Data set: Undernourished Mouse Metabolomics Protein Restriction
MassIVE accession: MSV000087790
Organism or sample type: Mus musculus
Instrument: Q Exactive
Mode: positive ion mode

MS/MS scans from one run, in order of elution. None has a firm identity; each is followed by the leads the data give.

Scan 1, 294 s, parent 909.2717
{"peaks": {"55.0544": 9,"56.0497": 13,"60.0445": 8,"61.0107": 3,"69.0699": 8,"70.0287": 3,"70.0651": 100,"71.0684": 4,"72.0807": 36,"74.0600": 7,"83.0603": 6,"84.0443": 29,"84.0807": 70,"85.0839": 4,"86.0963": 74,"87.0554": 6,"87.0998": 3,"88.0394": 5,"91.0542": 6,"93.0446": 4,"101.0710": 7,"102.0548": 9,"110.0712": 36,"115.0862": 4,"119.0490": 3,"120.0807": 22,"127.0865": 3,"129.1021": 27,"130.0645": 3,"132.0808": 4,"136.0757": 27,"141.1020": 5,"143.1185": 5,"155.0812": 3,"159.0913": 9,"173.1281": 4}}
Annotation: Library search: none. Formula: undetermined. Small ions: 159.0913 C10H11N2+, 141.1020 C7H13N2O+, 136.0757 C8H10NO+, 129.1021 C6H13N2O+, 120.0807 C8H10N+, 110.0712 C5H8N3+, 102.0548 C4H8NO2+, 101.0710 C4H9N2O+, 91.0542 C7H7+, 87.0554 C3H7N2O+, 86.0963 C5H12N+, 84.0807 C5H10N+, 84.0443 C4H6NO+, 83.0603 C4H7N2+, 74.0600 C3H8NO+, 72.0807 C4H10N+, 70.0651 C4H8N+, 69.0699 C5H9+, 60.0445 C2H6NO+, 56.0497 C3H6N+, 55.0544 C4H7+.

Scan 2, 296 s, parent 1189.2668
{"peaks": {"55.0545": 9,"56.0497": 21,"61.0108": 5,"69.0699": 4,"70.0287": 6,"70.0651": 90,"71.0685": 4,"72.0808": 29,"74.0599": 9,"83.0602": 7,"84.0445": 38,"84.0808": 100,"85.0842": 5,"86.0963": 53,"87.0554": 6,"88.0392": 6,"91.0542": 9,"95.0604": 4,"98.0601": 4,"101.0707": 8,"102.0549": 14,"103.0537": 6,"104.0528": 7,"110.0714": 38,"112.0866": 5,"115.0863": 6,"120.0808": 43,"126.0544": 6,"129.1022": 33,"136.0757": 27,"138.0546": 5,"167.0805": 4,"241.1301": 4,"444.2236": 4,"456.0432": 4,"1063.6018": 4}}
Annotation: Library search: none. Formula: undetermined. Small ions: 136.0757 C8H10NO+, 129.1022 C6H13N2O+, 120.0808 C8H10N+, 115.0863 C5H11N2O+, 112.0866 C5H10N3+, 110.0714 C5H8N3+, 103.0537 C8H7+, 102.0549 C4H8NO2+, 101.0707 C4H9N2O+, 91.0542 C7H7+, 88.0392 C3H6NO2+, 87.0554 C3H7N2O+, 86.0963 C5H12N+, 84.0808 C5H10N+, 84.0445 C4H6NO+, 83.0602 C4H7N2+, 74.0599 C3H8NO+, 72.0808 C4H10N+, 70.0651 C4H8N+, 70.0287 C3H4NO+, 56.0497 C3H6N+, 55.0545 C4H7+.

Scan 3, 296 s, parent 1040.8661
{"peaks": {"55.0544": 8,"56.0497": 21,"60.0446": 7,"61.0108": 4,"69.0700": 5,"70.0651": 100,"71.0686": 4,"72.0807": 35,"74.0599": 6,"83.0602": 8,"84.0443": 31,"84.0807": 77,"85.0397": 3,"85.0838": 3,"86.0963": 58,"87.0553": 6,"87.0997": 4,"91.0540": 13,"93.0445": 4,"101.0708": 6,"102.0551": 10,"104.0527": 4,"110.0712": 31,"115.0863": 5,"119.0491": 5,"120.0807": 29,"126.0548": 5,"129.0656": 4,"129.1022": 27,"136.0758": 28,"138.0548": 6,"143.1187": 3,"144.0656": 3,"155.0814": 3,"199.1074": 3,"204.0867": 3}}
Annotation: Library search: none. Formula: undetermined. Small ions: 138.0548 C7H8NO2+, 136.0758 C8H10NO+, 129.1022 C6H13N2O+, 126.0548 C6H8NO2+, 120.0807 C8H10N+, 115.0863 C5H11N2O+, 110.0712 C5H8N3+, 102.0551 C4H8NO2+, 101.0708 C4H9N2O+, 91.0540 C7H7+, 87.0553 C3H7N2O+, 86.0963 C5H12N+, 84.0807 C5H10N+, 84.0443 C4H6NO+, 83.0602 C4H7N2+, 74.0599 C3H8NO+, 72.0807 C4H10N+, 70.0651 C4H8N+, 69.0700 C5H9+, 60.0446 C2H6NO+, 56.0497 C3H6N+, 55.0544 C4H7+.
